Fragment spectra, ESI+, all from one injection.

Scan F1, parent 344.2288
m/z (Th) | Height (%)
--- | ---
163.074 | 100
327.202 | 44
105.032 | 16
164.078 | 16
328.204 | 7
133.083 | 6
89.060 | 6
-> [M+NH4]+ of C14H30O8; best candidate, uncertain: heptaethylene glycol, OCCOCCOCCOCCOCCOCCOCCO. This scan alone may not settle the call. tR 2.1 min.
Candidates for C14H30O8 [M+NH4]+, with the chance of each: heptaethylene glycol, OCCOCCOCCOCCOCCOCCOCCO, p=52% | other, p=48%
Peak assignments: 327.202: C14H31O8+ (loss of NH3) | 163.074: C10H11O2+ | 89.060: C4H9O2+

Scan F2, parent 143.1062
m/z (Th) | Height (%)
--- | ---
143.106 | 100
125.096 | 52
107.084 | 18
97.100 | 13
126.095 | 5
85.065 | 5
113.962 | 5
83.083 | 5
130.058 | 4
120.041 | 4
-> Ion C8H15O2+, likely [M+H]+ of C8H14O2; structure open. This scan alone may not settle the call. tR 0.9 min.
Peak assignments: 143.106: C8H15O2+ precursor | 125.096: C8H13O+ (loss of H2O) | 97.100: C7H13+ (loss of CH2O2) | 85.065: C5H9O+ (loss of C3H6O)

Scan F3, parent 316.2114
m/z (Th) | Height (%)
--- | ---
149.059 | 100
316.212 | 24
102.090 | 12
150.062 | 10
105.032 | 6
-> Ion C16H30NO5+, likely [M+H]+ of C16H29NO5; structure open. This scan alone may not settle the call. tR 2.0 min.
Candidates for C16H29NO5 [M+H]+, with the chance of each: COC(=O)CCC(=O)OCCN1C(C)(C)CC(O)CC1(C)C, p=17% | COC(=O)CCC(=O)OC1CC(C)(C)N(CCO)C(C)(C)C1 (in silico), p=4% | other, p=79%
Peak assignments: 316.212: C16H30NO5+ precursor | 149.059: C9H9O2+ | 102.090: C5H12NO+

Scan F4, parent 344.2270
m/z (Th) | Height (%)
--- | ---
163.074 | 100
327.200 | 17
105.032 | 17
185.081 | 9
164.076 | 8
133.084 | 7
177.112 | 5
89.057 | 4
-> Ion formula probably C14H34NO8+. This scan alone may not settle the call. tR 2.1 min.

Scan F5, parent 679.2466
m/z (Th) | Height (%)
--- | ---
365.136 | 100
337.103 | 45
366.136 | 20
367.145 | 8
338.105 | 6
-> Ion formula probably C35H35N8O5S+. This scan alone may not settle the call. tR 1.1 min.
Candidates for C35H34N8O5S [M+H]+, with the chance of each: [C-]#[N+]C(=Cc1cc2c(s1)-c1ccc(N(C)CCOC(=O)NCc3ccc(COc4nc(N)nc5nc[nH]c45)cc3)cc1C2(C)C)C(=O)OC, p=9% | COC(=O)C(C#N)=Cc1cc2c(s1)-c1ccc(N(C)CCOC(=O)NCc3ccc(COc4nc(N)nc5nc[nH]c45)cc3)cc1C2(C)C, p=4% | other, p=87%

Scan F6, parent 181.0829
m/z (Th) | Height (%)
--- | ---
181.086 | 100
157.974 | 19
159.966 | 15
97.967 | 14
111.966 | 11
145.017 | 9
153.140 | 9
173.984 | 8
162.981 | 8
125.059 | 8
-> Likely inorganic or metal-containing ion. This scan alone may not settle the call. tR 1.1 min.

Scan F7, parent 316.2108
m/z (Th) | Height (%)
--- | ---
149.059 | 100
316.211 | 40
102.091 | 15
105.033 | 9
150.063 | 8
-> Ion C16H30NO5+, likely [M+H]+ of C16H29NO5; structure open. This scan alone may not settle the call. tR 2.0 min.
Candidates for C16H29NO5 [M+H]+, with the chance of each: COC(=O)CCC(=O)OCCN1C(C)(C)CC(O)CC1(C)C, p=15% | COC(=O)CCC(=O)OC1CC(C)(C)N(CCO)C(C)(C)C1 (in silico), p=4% | other, p=81%
Peak assignments: 316.211: C16H30NO5+ precursor | 149.059: C9H9O2+ | 105.033: C7H5O+ | 102.091: C5H12NO+

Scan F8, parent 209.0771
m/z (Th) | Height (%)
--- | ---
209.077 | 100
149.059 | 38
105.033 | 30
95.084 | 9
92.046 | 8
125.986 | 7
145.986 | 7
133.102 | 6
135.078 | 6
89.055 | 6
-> Ion formula probably C9H14NaO4+. This scan alone may not settle the call. tR 2.0 min.
Peak assignments: 209.077: C9H14NaO4+ precursor | 149.059: C9H9O2+ (loss of H5NaO2) | 135.078: C7H12NaO+ (loss of C2H2O3) | 105.033: C7H5O+

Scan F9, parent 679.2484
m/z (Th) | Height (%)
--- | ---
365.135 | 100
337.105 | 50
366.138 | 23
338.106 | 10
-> Unassigned. tR 0.8 min.

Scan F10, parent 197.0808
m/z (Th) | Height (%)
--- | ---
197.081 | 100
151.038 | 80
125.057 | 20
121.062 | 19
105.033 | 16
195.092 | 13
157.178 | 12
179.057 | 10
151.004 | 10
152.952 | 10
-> Ion C10H13O4+, likely [M+H]+ of C10H12O4; structure open. tR 2.0 min.
Candidates for C10H12O4 [M+H]+, with the chance of each: 6-ethoxy-6,8a-dihydro-4aH-pyrano[3,2-b]pyran-2-one, CCOC1C=CC2OC(=O)C=CC2O1, p=7% | 6-(2-hydroxypropyl)-1,3-benzodioxol-5-ol, CC(O)Cc1cc2c(cc1O)OCO2, p=3% | other, p=90%
Peak assignments: 197.081: C10H13O4+ precursor | 151.038: C8H7O3+ (loss of C2H6O) | 105.033: C7H5O+ (loss of C3H8O3)

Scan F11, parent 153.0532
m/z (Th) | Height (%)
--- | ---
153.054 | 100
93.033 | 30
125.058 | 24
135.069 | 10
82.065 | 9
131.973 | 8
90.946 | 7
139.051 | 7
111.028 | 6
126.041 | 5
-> Neutral losses: CO to 125.058, C2H4O2 to 93.033. tR 2.3 min.

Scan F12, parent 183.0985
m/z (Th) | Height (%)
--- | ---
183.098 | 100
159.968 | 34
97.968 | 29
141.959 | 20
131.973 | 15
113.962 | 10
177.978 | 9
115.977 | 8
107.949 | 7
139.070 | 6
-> Likely inorganic or metal-containing ion. tR 0.8 min.

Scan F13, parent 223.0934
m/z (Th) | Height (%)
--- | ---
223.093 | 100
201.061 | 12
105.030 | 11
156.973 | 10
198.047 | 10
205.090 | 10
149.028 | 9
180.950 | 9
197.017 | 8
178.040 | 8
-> Ion formula probably C10H16NaO4+. This scan alone may not settle the call. tR 1.4 min.

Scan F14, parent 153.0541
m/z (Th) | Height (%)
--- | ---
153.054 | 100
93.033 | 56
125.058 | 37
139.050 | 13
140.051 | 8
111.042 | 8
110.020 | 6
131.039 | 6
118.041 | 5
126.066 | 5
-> Ion C8H9O3+, likely [M+H]+ of C8H8O3; structure open. tR 2.2 min.

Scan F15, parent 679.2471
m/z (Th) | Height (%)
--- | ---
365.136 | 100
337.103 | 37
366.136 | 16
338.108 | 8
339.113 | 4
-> Ion formula probably C35H35N8O5S+. This scan alone may not settle the call. tR 1.7 min.
Candidates for C35H34N8O5S [M+H]+, with the chance of each: [C-]#[N+]C(=Cc1cc2c(s1)-c1ccc(N(C)CCOC(=O)NCc3ccc(COc4nc(N)nc5nc[nH]c45)cc3)cc1C2(C)C)C(=O)OC, p=17% | COC(=O)C(C#N)=Cc1cc2c(s1)-c1ccc(N(C)CCOC(=O)NCc3ccc(COc4nc(N)nc5nc[nH]c45)cc3)cc1C2(C)C, p=8% | other, p=75%

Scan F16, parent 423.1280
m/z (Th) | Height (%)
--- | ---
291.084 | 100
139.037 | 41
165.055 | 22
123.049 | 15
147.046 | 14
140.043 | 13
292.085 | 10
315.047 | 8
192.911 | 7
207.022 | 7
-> Tentatively Oc1ccc(C2Oc3cc(OC4OCC(O)C(O)C4O)cc(O)c3CC2O)cc1O or a related isomer (C20H22O10, [M+H]+). Class: Flavonoids. tR 0.6 min.
Candidates for C20H22O10 [M+H]+, with the chance of each: Oc1ccc(C2Oc3cc(OC4OCC(O)C(O)C4O)cc(O)c3CC2O)cc1O, p=21% | OCC1OC(Oc2cc(O)c3c(c2)OC(c2ccc(O)c(O)c2)C(O)C3)C(O)C1O, p=8% | OCC1OC(OC2Cc3c(O)cc(O)cc3OC2c2ccc(O)c(O)c2)C(O)C1O, p=4% | Oc1cc(O)c2c(c1)OC(c1ccc(O)c(O)c1)C(OC1OCC(O)C(O)C1O)C2, p=3% | other, p=64%
Peak assignments: 291.084: C15H15O6+ | 165.055: C9H9O3+

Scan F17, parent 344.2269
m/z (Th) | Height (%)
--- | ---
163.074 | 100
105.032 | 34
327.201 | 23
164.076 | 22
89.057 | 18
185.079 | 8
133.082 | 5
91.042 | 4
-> Ion formula probably C14H34NO8+. This scan alone may not settle the call. Much of the strong signal is not assigned to this ion. tR 2.0 min.

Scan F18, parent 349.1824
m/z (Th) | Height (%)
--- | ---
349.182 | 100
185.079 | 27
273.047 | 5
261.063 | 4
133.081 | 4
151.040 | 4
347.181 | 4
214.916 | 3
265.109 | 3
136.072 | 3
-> Ion formula probably C14H30NaO8+. Another ion of the same compound would help confirm this. tR 2.0 min.

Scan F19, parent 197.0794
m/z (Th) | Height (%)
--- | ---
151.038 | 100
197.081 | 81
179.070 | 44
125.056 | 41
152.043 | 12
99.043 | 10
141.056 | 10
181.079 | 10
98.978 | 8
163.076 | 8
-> The ion is C10H13O4+. This scan alone may not settle the call. tR 2.0 min.

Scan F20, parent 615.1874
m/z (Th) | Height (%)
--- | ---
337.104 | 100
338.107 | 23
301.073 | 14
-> Tentative formulas, best first: C22H35N2O18+ (88% of fragment height). tR 2.2 min.

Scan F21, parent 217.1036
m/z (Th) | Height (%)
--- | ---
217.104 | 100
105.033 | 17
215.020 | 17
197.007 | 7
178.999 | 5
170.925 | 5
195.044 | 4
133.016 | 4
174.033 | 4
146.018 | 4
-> Unassigned. tR 0.7 min.

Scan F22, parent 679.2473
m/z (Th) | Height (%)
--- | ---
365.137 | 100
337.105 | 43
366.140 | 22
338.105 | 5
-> Ion formula probably C35H35N8O5S+. This scan alone may not settle the call. tR 1.2 min.
Candidates for C35H34N8O5S [M+H]+, with the chance of each: [C-]#[N+]C(=Cc1cc2c(s1)-c1ccc(N(C)CCOC(=O)NCc3ccc(COc4nc(N)nc5nc[nH]c45)cc3)cc1C2(C)C)C(=O)OC, p=10% | COC(=O)C(C#N)=Cc1cc2c(s1)-c1ccc(N(C)CCOC(=O)NCc3ccc(COc4nc(N)nc5nc[nH]c45)cc3)cc1C2(C)C, p=4% | other, p=86%

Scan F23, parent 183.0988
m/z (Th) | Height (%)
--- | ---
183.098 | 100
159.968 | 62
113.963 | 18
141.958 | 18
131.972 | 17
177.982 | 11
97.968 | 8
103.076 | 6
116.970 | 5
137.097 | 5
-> Likely inorganic or metal-containing ion. tR 0.8 min.

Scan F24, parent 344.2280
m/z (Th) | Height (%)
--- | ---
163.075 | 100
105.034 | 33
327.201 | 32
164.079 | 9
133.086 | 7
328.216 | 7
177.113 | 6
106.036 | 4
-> [M+NH4]+ of C14H30O8; best candidate, uncertain: heptaethylene glycol, OCCOCCOCCOCCOCCOCCOCCO. This scan alone may not settle the call. tR 2.1 min.
Candidates for C14H30O8 [M+NH4]+, with the chance of each: heptaethylene glycol, OCCOCCOCCOCCOCCOCCOCCO, p=52% | other, p=48%
Peak assignments: 327.201: C14H31O8+ (loss of NH3) | 177.113: C8H17O4+ | 163.075: C10H11O2+ | 133.086: C6H13O3+ | 105.034: C7H5O+

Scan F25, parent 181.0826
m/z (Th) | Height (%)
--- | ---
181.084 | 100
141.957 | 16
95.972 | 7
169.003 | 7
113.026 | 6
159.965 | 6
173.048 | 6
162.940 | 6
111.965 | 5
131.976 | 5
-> Likely inorganic or metal-containing ion. This scan alone may not settle the call. tR 1.1 min.

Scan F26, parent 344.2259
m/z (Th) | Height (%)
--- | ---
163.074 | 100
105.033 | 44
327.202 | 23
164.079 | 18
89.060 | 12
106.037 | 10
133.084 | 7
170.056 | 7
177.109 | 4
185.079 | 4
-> Ion formula probably C14H34NO8+. This scan alone may not settle the call. Much of the strong signal is not assigned to this ion. tR 2.0 min.

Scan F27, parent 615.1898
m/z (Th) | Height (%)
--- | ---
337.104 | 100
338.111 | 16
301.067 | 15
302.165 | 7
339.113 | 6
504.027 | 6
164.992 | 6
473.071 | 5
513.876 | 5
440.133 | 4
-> Not annotated. tR 2.2 min.

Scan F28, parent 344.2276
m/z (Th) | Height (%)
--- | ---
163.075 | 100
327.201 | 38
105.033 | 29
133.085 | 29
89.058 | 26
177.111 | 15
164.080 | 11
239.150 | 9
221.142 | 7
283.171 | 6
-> [M+NH4]+ of C14H30O8; best candidate, uncertain: heptaethylene glycol, OCCOCCOCCOCCOCCOCCOCCO. This scan alone may not settle the call. tR 2.1 min.
Candidates for C14H30O8 [M+NH4]+, with the chance of each: heptaethylene glycol, OCCOCCOCCOCCOCCOCCOCCO, p=52% | other, p=48%
Peak assignments: 327.201: C14H31O8+ (loss of NH3) | 239.150: C10H23O6+ | 163.075: C10H11O2+ | 133.085: C6H13O3+ | 105.033: C7H5O+

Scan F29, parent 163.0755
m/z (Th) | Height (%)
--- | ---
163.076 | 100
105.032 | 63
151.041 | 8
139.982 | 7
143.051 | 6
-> Ion formula probably C10H11O2+. tR 2.1 min.
Candidates for C10H10O2 [M+H]+, with the chance of each: Benzoylacetone, CC(=O)CC(=O)c1ccccc1, p=30% | Allyl benzoate, C=CCOC(=O)c1ccccc1, p=4% | other, p=66%
Peak assignments: 163.076: C10H11O2+ precursor | 105.032: C7H5O+ (loss of C3H6O)

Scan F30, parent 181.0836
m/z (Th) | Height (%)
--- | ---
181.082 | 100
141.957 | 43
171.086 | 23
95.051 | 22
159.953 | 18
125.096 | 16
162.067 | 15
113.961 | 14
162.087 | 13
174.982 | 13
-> The ion is C8H14NaO3+. Another ion of the same compound would help confirm this. Much of the strong signal is not assigned to this ion. tR 1.0 min.

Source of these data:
Source: Homo sapiens
Mass spectrometer: maXis
Sample metadata: material: feces
Data set: Danone fermentation study
MassIVE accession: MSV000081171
